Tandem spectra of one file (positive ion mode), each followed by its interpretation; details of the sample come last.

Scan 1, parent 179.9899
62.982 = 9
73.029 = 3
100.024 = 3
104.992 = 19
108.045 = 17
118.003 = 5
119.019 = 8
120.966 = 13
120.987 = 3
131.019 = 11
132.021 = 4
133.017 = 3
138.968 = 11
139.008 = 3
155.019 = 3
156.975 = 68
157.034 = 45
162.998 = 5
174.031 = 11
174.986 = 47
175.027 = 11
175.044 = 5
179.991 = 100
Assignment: Likely inorganic or metal-containing ion. A better scan would help confirm this. Confidence 0.76. Observed at 0.2 min.

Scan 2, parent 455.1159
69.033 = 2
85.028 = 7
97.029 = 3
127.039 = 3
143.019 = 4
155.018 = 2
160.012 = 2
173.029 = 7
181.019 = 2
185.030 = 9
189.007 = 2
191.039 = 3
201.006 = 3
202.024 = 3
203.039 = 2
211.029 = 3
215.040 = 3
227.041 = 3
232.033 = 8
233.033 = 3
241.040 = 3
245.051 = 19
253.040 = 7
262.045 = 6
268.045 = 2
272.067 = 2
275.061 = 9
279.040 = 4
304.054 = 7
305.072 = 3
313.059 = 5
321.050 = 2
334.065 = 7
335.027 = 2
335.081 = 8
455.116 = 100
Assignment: Small ions: 97.029 C5H5O2+, 85.028 C4H5O2+, 69.033 C4H5O+. No confident formula. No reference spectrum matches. Observed at 0.3 min.

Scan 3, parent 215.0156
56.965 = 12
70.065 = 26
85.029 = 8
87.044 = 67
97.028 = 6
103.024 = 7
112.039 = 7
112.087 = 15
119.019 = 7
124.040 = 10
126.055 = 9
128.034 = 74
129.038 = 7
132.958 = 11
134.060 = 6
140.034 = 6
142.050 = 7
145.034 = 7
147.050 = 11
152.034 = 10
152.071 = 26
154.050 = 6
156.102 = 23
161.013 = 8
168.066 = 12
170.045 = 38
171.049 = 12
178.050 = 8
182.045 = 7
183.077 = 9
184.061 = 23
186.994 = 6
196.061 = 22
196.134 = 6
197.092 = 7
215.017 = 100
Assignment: Small ions: 87.044 C4H7O2+, 85.029 C4H5O2+. No confident formula. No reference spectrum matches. Observed at 0.3 min.

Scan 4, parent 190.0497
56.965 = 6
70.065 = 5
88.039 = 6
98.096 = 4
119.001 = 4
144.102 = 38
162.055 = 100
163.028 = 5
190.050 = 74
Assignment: Mass differences fit CO to 162.055. No confident formula. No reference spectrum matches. Observed at 0.4 min.

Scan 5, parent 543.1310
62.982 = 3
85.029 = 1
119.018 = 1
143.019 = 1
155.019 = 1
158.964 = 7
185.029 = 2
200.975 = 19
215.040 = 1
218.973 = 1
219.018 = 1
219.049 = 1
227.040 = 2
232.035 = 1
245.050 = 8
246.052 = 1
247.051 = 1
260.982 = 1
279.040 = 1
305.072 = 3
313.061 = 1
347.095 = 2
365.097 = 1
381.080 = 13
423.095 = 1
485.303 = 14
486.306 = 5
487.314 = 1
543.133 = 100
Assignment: Mass differences fit C6H10O5 to 381.080. Small ions: 85.029 C4H5O2+. No confident formula. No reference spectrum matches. Observed at 0.3 min.

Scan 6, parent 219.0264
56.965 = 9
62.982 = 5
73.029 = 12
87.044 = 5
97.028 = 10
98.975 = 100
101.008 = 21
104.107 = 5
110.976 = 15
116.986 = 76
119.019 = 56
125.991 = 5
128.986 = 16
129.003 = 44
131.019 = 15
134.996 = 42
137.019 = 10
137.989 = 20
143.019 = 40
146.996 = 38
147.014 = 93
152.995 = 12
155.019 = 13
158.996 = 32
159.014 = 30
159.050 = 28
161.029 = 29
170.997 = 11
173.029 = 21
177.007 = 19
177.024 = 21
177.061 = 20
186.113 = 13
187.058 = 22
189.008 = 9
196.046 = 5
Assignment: Small ions: 97.028 C5H5O2+, 73.029 C3H5O2+. No confident formula. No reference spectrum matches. Observed at 0.3 min.

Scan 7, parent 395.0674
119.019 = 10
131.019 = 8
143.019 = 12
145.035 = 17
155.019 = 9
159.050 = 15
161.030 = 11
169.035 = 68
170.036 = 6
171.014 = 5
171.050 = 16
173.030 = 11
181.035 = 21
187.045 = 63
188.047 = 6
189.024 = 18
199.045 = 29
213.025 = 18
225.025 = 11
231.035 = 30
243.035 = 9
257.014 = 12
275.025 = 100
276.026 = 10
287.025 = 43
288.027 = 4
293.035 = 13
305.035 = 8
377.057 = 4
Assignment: Candidate ion formulas, none certain: C14H16N2NaO10+ 0.14. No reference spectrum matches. Observed at 0.3 min.

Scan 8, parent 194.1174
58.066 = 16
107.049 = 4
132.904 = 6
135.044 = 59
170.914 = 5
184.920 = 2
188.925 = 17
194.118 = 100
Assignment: Tentatively (4-carboxyphenyl)methyl-trimethylazanium, C[N+](C)(C)Cc1ccc(C(=O)O)cc1 or a related isomer (C11H16NO2, [M]+). Likely class: Benzene and substituted derivatives. Confidence 0.51. Observed at 0.0 min.
Assigned peaks: 58.066 C3H8N+ | 107.049 C7H7O+ loss of C4H9NO | 135.044 C8H7O2+ loss of C3H9N | 194.118 C11H16NO2+ precursor
Candidates for C11H16NO2 [M]+, with the chance of each: (4-carboxyphenyl)methyl-trimethylazanium, C[N+](C)(C)Cc1ccc(C(=O)O)cc1, p=39% | (3-carboxyphenyl)methyl-trimethylazanium, C[N+](C)(C)Cc1cccc(C(=O)O)c1, p=3% | something else, p=58%

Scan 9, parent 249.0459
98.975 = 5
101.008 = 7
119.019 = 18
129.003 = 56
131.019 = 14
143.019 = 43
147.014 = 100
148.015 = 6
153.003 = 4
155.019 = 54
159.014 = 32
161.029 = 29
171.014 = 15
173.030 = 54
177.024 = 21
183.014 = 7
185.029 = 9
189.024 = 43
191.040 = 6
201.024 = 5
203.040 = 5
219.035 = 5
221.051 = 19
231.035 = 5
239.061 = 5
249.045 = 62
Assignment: Mass differences fit CO to 221.051, C2H4O2 to 189.024. No confident formula. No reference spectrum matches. Observed at 0.3 min.

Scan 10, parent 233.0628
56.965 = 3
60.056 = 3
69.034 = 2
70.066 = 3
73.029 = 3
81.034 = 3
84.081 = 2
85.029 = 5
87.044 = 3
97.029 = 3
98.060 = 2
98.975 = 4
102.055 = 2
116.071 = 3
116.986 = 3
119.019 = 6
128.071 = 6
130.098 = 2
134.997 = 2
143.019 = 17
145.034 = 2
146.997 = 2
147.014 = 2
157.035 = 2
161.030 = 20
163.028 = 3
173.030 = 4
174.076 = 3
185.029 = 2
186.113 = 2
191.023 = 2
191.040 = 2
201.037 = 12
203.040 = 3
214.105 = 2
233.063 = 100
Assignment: Mass differences fit CH4O to 201.037. Small ions: 128.071 C6H10NO2+, 102.055 C4H8NO2+, 98.060 C5H8NO+, 97.029 C5H5O2+, 87.044 C4H7O2+, 81.034 C5H5O+, 73.029 C3H5O2+, 69.034 C4H5O+. No confident formula. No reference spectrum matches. Observed at 0.3 min.

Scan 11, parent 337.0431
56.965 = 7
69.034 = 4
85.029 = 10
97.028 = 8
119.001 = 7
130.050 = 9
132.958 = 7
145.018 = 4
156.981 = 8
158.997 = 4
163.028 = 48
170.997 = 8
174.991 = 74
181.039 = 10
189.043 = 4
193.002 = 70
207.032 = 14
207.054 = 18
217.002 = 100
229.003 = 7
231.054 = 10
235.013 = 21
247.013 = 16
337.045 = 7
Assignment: Likely metal adduct ion. Confidence 0.56. Observed at 0.4 min.

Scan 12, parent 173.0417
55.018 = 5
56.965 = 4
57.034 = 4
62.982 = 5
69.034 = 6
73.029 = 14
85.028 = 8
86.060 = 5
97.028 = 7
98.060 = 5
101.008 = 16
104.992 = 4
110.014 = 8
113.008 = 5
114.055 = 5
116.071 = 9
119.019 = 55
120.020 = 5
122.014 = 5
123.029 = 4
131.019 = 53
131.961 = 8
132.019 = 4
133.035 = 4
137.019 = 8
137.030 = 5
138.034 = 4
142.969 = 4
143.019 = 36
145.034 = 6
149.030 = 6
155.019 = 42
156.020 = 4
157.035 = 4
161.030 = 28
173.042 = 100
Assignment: Small ions: 73.029 C3H5O2+, 57.034 C3H5O+. No confident formula. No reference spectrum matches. Observed at 0.2 min.

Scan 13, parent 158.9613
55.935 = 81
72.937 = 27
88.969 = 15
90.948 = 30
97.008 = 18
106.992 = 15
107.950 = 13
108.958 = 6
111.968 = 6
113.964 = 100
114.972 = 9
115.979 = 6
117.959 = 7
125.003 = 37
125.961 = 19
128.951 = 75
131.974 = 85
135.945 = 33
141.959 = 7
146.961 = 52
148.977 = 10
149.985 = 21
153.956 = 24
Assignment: Likely inorganic or metal-containing ion. Confidence 0.80. Observed at 0.1 min.

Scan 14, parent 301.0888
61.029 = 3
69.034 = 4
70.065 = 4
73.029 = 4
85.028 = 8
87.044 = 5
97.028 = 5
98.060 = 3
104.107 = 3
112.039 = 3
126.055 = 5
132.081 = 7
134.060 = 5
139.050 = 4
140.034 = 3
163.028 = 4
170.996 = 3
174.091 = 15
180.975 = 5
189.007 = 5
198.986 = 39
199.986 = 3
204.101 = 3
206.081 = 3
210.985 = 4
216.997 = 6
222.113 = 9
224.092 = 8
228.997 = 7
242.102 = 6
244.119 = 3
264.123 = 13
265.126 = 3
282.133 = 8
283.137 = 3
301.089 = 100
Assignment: Probably not a sample metabolite as such: calcium adduct ion, CaC11H21N2O3S+. Confidence 0.52. Observed at 0.3 min.

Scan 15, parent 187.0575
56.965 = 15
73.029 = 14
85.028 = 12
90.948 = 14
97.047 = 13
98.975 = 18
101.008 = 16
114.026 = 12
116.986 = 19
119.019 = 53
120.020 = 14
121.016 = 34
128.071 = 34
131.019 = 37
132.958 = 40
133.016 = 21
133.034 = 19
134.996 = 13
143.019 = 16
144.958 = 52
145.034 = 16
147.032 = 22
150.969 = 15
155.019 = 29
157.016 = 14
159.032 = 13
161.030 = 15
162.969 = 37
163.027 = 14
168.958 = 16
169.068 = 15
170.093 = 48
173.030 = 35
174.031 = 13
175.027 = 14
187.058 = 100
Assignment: Small ions: 73.029 C3H5O2+. No confident formula. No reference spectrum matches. Observed at 0.3 min.

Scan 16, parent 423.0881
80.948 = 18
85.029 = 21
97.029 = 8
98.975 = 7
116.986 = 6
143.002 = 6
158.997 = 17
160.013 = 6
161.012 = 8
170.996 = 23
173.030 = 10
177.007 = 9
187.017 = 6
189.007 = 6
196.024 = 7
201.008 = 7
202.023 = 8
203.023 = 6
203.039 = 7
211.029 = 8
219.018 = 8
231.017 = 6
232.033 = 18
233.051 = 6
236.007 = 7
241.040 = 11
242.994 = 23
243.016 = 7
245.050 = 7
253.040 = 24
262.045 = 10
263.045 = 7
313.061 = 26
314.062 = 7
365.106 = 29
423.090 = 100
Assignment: Likely inorganic or metal-containing ion. A better scan would help confirm this. Confidence 0.60. Observed at 0.3 min.

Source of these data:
Acquired on: Q Exactive
Study design: Study assesses how swabs used for collecting fecal samples affect LC-MS metabolomics. Swab types S1, S2 and S3 were extracted with water, ethanol or methanol at different concentrations, alongside swab-free blanks and fecal dilution series.
Run details: run type: blank; method: C18 RP-UHPLC Q Exactive positive
Dataset: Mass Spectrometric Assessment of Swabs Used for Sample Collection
